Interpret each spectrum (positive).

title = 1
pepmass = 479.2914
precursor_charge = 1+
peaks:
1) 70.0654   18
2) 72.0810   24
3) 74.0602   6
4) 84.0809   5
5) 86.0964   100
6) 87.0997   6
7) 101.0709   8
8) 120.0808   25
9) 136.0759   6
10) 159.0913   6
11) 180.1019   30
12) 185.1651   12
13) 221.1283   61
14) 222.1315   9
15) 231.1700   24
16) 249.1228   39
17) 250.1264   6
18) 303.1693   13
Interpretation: Candidate ion formulas, none certain: C26H43N2O4S+, score 0.08. Low-mass fragments fit 159.0913 C10H11N2+, 120.0808 C8H10N+, 101.0709 C4H9N2O+, 86.0964 C5H12N+, 84.0809 C5H10N+, 74.0602 C3H8NO+, 72.0810 C4H10N+, 70.0654 C4H8N+. Often a marker: 120.0808 (phenylalanine immonium), 86.0964 (leucine or isoleucine immonium), 70.0654 (proline immonium); isomers are possible. Retention 2.8 min.

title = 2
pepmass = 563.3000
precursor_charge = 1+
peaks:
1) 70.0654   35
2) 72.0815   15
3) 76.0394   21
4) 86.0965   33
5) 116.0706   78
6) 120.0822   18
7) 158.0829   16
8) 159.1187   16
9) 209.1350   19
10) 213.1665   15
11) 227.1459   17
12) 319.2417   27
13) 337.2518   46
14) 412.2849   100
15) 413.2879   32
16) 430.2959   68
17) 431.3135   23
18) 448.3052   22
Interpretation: [M+NH4]+ of C26H43NO9S; a weak lead is CC(CCC(=O)NCC(=O)O)C1CCC2C3C(O)CC4CC(OS(=O)(=O)O)CCC4(C)C3CC(O)C12C or something close to it. Class: Steroids and steroid derivatives. Retention 3.5 min.
Annotated peaks: 70.0654 C4H8N+; 72.0815 C4H10N+; 76.0394 C2H6NO2+; 86.0965 C5H12N+; 116.0706 C5H10NO2+; 158.0829 C10H10N2+•; 209.1350 C13H21S+; 213.1665 C13H25S+; 227.1459 C13H23OS+; 412.2849 C23H40O6+•; 430.2959 C23H44NO4S+; 431.3135 C22H43N2O6+
Chance of each structure for C26H43NO9S [M+NH4]+: 27% CC(CCC(=O)NCC(=O)O)C1CCC2C3C(O)CC4CC(OS(=O)(=O)O)CCC4(C)C3CC(O)C12C; 8% CC(CCC(=O)NCC(=O)O)C1CCC2C3C(OS(=O)(=O)O)CC4CC(O)CCC4(C)C3CC(O)C12C; 65% none of these

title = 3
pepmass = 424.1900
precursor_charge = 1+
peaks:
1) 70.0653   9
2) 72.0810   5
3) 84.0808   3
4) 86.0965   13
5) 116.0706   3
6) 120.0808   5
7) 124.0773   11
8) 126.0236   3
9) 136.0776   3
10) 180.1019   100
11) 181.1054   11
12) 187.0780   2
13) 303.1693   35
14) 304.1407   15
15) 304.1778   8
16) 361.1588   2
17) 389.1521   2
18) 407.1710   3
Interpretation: Candidate ion formulas, none certain: C20H30N3O5S+, score 0.12. Low-mass fragments fit 86.0965 C5H12N+, 70.0653 C4H8N+. Retention 2.8 min.

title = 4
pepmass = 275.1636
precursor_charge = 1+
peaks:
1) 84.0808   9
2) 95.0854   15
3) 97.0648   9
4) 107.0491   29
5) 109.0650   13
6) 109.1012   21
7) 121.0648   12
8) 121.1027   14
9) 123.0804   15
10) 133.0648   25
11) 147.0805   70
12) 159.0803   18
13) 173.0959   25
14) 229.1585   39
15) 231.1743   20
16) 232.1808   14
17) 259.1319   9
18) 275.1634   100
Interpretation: Mass differences fit CO2 to 231.1743, CH2O2 to 229.1585. Low-mass fragments fit 109.1012 C8H13+, 95.0854 C7H11+, 84.0808 C5H10N+. Retention 3.0 min.

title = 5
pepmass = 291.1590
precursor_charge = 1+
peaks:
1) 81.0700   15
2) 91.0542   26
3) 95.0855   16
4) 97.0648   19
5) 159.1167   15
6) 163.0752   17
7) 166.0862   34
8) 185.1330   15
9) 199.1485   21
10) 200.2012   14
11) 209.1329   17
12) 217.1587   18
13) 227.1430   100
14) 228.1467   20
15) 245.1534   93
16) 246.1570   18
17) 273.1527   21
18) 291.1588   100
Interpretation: Likely formula C17H22O4 ([M+H]+, ion C17H23O4+). Retention 3.4 min.
Annotated peaks: 81.0700 C6H9+; 91.0542 C7H7+; 95.0855 C7H11+; 97.0648 C6H9O+; 159.1167 C12H15+; 163.0752 C10H11O2+; 185.1330 C14H17+; 199.1485 C15H19+ (loss of C2H4O4); 209.1329 C16H17+ (loss of CH6O4); 217.1587 C15H21O+ (loss of C2H2O3); 227.1430 C16H19O+ (loss of CH2O2 + H2O); 245.1534 C16H21O2+ (loss of CH2O2); 291.1588 C17H23O4+ precursor

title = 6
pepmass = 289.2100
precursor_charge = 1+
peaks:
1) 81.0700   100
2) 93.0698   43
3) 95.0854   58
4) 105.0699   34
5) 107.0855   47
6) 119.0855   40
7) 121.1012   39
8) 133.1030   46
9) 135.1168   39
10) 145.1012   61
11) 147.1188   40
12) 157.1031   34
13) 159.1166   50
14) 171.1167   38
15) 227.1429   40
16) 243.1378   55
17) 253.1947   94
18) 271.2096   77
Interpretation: Low-mass fragments fit 81.0700 C6H9+. Retention 2.9 min.

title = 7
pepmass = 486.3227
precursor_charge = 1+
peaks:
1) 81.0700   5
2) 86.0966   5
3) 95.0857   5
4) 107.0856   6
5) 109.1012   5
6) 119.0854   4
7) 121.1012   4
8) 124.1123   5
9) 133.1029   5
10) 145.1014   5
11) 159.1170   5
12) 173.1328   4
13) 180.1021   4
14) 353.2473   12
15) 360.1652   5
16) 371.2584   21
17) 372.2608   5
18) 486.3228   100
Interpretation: Best ion formula, uncertain: C29H44NO5+. Retention 3.7 min.
Annotated peaks: 81.0700 C6H9+; 86.0966 C5H12N+; 95.0857 C7H11+; 107.0856 C8H11+; 109.1012 C8H13+; 119.0854 C9H11+; 121.1012 C9H13+; 124.1123 C8H14N+; 145.1014 C11H13+; 159.1170 C12H15+; 173.1328 C13H17+; 180.1021 C10H14NO2+; 353.2473 C24H33O2+; 371.2584 C24H35O3+; 486.3228 C29H44NO5+ precursor

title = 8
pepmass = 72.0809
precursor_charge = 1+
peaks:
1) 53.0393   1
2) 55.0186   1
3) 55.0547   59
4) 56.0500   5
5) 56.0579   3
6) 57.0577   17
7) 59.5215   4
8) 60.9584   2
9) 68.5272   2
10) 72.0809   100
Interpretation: Composition C4H10N+; not identified further. Retention 2.9 min.
Annotated peaks: 55.0547 C4H7+ (loss of NH3); 56.0500 C3H6N+ (loss of CH4); 72.0809 C4H10N+ precursor

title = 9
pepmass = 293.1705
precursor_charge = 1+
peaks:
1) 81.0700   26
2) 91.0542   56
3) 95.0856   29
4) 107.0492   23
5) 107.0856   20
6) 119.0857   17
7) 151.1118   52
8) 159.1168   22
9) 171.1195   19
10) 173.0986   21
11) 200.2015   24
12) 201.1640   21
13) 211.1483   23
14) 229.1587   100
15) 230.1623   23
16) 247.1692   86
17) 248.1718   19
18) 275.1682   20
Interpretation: Low-mass fragments fit 107.0856 C8H11+, 95.0856 C7H11+, 91.0542 C7H7+, 81.0700 C6H9+. Often a marker: 91.0542 (benzyl or tropylium); isomers are possible. Retention 3.4 min.

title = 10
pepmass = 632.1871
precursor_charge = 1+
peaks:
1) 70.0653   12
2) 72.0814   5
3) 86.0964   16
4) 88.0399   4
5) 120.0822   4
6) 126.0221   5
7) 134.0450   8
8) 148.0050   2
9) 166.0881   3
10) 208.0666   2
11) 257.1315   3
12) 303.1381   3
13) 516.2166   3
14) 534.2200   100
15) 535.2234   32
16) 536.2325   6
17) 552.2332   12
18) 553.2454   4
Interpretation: Mass differences fit SO3 to 552.2332. Low-mass fragments fit 86.0964 C5H12N+, 70.0653 C4H8N+. Retention 3.1 min.

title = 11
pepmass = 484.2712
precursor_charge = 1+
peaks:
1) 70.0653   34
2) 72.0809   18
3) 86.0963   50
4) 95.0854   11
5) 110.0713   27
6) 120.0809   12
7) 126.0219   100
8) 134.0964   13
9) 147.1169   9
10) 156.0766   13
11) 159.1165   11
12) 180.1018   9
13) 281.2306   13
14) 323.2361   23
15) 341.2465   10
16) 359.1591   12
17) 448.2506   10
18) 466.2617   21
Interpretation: Likely formula C25H41NO6S ([M+H]+, ion C25H42NO6S+). Class: Steroids and steroid derivatives. Retention 2.9 min.
Annotated peaks: 70.0653 C4H8N+; 72.0809 C4H10N+; 86.0963 C5H12N+; 95.0854 C7H11+; 120.0809 C8H10N+; 126.0219 C2H8NO3S+; 134.0964 C9H12N+; 147.1169 C11H15+; 159.1165 C12H15+; 180.1018 C10H14NO2+; 281.2306 C18H33S+; 323.2361 C23H31O+; 341.2465 C23H33O2+; 448.2506 C25H38NO4S+ (loss of 2 H2O); 466.2617 C25H40NO5S+ (loss of H2O)

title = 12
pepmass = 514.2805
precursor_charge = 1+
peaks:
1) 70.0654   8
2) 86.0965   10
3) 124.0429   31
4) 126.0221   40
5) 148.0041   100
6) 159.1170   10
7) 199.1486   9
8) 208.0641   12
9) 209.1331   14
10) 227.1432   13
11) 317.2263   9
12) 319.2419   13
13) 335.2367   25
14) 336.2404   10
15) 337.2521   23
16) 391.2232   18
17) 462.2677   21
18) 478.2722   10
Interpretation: Best ion formula, uncertain: C26H44NO7S+. Class: Steroids and steroid derivatives. Retention 3.5 min.
Annotated peaks: 70.0654 C4H8N+; 86.0965 C5H12N+; 124.0429 C3H10NO2S+; 126.0221 C2H8NO3S+; 159.1170 C12H15+; 199.1486 C15H19+; 208.0641 C7H14NO4S+; 209.1331 C16H17+; 227.1432 C16H19O+; 317.2263 C24H29+; 319.2419 C24H31+; 335.2367 C24H31O+; 337.2521 C24H33O+

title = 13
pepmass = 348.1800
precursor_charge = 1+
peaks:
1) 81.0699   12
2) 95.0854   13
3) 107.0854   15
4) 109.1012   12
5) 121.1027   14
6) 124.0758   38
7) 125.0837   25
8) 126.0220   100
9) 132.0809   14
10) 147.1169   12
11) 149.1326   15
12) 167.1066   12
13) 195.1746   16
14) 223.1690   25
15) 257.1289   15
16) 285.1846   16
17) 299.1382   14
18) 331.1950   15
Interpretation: Best ion formula, uncertain: C19H26NO5+. The call may need more than this one scan. Retention 3.3 min.
Annotated peaks: 81.0699 C6H9+; 95.0854 C7H11+; 107.0854 C8H11+; 109.1012 C8H13+; 124.0758 C7H10NO+; 132.0809 C9H10N+; 147.1169 C11H15+; 149.1326 C11H17+; 167.1066 C10H15O2+; 195.1746 C13H23O+; 223.1690 C14H23O2+

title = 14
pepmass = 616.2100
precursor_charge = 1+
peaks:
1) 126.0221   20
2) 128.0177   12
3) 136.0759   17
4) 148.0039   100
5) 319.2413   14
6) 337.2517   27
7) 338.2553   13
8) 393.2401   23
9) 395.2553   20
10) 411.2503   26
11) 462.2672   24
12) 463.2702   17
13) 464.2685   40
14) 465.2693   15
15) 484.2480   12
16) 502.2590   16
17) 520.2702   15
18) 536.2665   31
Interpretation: No confident match or formula. Retention 3.2 min.

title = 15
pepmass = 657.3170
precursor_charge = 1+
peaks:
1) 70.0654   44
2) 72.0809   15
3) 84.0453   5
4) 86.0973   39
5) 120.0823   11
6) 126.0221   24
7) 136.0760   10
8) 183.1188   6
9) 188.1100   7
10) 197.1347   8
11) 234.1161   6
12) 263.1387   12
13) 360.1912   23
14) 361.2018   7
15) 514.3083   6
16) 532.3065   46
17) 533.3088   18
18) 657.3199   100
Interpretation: Low-mass fragments fit 86.0973 C5H12N+, 84.0453 C4H6NO+, 72.0809 C4H10N+, 70.0654 C4H8N+. Often a marker: 86.0973 (leucine or isoleucine immonium), 70.0654 (proline immonium); isomers are possible. Retention 3.0 min.

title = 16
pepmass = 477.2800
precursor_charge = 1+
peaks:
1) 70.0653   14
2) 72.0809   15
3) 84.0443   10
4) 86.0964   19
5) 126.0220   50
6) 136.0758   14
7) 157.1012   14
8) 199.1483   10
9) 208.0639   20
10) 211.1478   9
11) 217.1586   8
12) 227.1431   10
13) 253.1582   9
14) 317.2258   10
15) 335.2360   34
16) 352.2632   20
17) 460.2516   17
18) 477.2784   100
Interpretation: Candidate ion formulas, none certain: C26H41N2O4S+, score 0.17. Mass differences fit NH3 to 460.2516. Low-mass fragments fit 157.1012 C12H13+, 86.0964 C5H12N+, 84.0443 C4H6NO+, 72.0809 C4H10N+, 70.0653 C4H8N+. Often a marker: 86.0964 (leucine or isoleucine immonium), 84.0443 (glutamate or glutamine fragment), 70.0653 (proline immonium); isomers are possible. Retention 3.2 min.

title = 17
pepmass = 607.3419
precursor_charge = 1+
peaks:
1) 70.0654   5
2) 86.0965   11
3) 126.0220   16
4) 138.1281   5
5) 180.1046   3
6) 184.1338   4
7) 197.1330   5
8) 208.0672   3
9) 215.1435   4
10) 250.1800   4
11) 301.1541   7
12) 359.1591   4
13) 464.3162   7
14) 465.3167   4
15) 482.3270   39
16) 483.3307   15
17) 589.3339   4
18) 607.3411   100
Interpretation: Candidate ion formulas, none certain: C32H51N2O7S+, score 0.18. Low-mass fragments fit 138.1281 C9H16N+, 86.0965 C5H12N+, 70.0654 C4H8N+. Often a marker: 86.0965 (leucine or isoleucine immonium); isomers are possible. Retention 3.3 min.

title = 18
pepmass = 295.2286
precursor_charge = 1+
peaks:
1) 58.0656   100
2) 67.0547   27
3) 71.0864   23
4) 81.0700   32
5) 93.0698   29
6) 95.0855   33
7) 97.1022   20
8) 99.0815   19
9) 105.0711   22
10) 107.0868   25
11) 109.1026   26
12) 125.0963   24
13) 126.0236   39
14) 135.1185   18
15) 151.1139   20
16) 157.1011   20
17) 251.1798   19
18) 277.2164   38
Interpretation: Best ion formula, uncertain: C18H31O3+. This scan alone may not settle the call. Retention 3.7 min.

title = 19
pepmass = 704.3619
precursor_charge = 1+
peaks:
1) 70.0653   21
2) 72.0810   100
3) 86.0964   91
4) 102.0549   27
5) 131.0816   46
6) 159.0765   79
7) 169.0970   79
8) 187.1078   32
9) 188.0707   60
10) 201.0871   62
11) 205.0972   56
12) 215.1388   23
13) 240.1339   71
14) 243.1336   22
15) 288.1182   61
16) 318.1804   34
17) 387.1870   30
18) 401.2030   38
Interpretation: Likely formula C33H49N7O10 ([M+H]+, ion C33H50N7O10+). Retention 2.9 min.
Annotated peaks: 70.0653 C4H8N+; 72.0810 C4H10N+; 86.0964 C5H12N+; 102.0549 C4H8NO2+; 131.0816 C5H11N2O2+; 159.0765 C6H11N2O3+; 169.0970 C8H13N2O2+; 187.1078 C8H15N2O3+; 188.0707 C11H10NO2+; 205.0972 C11H13N2O2+; 215.1388 C10H19N2O3+; 240.1339 C11H18N3O3+; 288.1182 C11H18N3O6+; 318.1804 C17H24N3O3+; 401.2030 C17H29N4O7+

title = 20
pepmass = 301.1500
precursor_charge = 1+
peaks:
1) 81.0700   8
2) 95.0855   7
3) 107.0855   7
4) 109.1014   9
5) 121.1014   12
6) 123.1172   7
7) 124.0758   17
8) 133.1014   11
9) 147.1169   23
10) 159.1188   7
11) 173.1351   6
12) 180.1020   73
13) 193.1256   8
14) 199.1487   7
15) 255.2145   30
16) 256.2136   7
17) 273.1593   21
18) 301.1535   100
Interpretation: Best ion formula, uncertain: C15H22N2NaO3+. The call may need more than this one scan. Retention 3.6 min.
Annotated peaks: 81.0700 C6H9+; 95.0855 C7H11+; 107.0855 C8H11+; 109.1014 C8H13+; 121.1014 C9H13+; 123.1172 C9H15+; 124.0758 C7H10NO+; 133.1014 C10H13+; 147.1169 C11H15+; 180.1020 C10H14NO2+; 301.1535 C15H22N2NaO3+ precursor

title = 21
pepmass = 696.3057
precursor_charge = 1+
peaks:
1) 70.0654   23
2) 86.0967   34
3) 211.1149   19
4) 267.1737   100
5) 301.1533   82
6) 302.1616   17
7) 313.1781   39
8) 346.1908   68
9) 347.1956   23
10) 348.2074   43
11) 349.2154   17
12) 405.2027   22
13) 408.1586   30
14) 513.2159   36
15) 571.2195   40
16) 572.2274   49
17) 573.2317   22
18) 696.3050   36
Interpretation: Likely formula C35H45N5O8S ([M+H]+, ion C35H46N5O8S+). Class: Tetrapyrroles and derivatives. Retention 3.5 min.
Annotated peaks: 70.0654 C4H8N+; 86.0967 C5H12N+; 211.1149 C12H19OS+; 571.2195 C28H35N4O7S+; 696.3050 C35H46N5O8S+ precursor

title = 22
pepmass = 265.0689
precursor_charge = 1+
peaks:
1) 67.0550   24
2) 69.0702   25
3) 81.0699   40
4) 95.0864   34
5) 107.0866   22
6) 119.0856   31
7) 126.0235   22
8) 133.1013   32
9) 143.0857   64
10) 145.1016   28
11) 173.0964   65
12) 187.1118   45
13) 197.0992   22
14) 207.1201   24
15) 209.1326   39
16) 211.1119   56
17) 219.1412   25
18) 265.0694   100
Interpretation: Composition C12H10N4NaO2+; not identified further. Another ion of the same compound would help confirm this. Much of the strong signal is not assigned to this ion. Retention 2.8 min.

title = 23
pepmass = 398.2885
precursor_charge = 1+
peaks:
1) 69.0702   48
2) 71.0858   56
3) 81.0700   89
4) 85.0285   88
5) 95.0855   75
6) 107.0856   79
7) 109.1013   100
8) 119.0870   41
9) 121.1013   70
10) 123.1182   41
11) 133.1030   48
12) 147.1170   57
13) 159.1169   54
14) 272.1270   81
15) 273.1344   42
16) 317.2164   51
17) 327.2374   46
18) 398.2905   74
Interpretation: Best ion formula, uncertain: C22H40NO5+. Retention 3.6 min.
Annotated peaks: 69.0702 C5H9+; 71.0858 C5H11+; 81.0700 C6H9+; 85.0285 C4H5O2+; 95.0855 C7H11+; 107.0856 C8H11+; 109.1013 C8H13+; 121.1013 C9H13+; 147.1170 C11H15+; 159.1169 C12H15+; 398.2905 C22H40NO5+ precursor

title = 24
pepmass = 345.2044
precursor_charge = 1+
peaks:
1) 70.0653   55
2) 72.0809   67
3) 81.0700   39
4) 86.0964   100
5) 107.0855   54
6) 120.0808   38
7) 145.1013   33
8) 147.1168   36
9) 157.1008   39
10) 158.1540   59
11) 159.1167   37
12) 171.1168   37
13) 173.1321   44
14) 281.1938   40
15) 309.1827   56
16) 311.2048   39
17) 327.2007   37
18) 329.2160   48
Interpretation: Mass differences fit 2 H2O to 309.1827. Low-mass fragments fit 173.1321 C13H17+, 171.1168 C13H15+, 159.1167 C12H15+, 157.1008 C12H13+, 147.1168 C11H15+, 145.1013 C11H13+, 120.0808 C8H10N+, 107.0855 C8H11+, 86.0964 C5H12N+, 81.0700 C6H9+, 72.0809 C4H10N+, 70.0653 C4H8N+. Often a marker: 120.0808 (phenylalanine immonium), 86.0964 (leucine or isoleucine immonium), 70.0653 (proline immonium); isomers are possible. Retention 2.8 min.

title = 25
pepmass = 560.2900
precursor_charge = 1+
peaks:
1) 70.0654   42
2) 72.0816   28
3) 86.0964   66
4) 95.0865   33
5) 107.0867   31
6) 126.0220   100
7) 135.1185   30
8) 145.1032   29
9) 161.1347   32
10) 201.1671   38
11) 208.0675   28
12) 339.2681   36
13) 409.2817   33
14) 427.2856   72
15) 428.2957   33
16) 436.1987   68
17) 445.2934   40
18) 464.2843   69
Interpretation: Likely formula C27H45NO9S ([M+H]+, ion C27H46NO9S+). Class: Steroids and steroid derivatives. This scan alone may not settle the call. Retention 3.7 min.
Annotated peaks: 70.0654 C4H8N+; 72.0816 C4H10N+; 86.0964 C5H12N+; 95.0865 C7H11+; 126.0220 C2H8NO3S+; 161.1347 C9H21S+; 201.1671 C12H25S+; 339.2681 C24H35O+; 427.2856 C24H43O4S+; 436.1987 C19H34NO8S+

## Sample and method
Sample origin: Mus musculus
Mass spectrometer: Q Exactive
Study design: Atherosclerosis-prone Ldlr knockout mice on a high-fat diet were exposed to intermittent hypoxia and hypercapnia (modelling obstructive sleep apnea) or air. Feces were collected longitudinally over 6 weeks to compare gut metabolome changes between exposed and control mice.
Run details: health: healthy; method: RPLC positive mode Q Exactive; genotype: Ldlr knockout; medium: high-fat diet; material: feces; treatment: air (control); time: age 15.5 weeks
Project: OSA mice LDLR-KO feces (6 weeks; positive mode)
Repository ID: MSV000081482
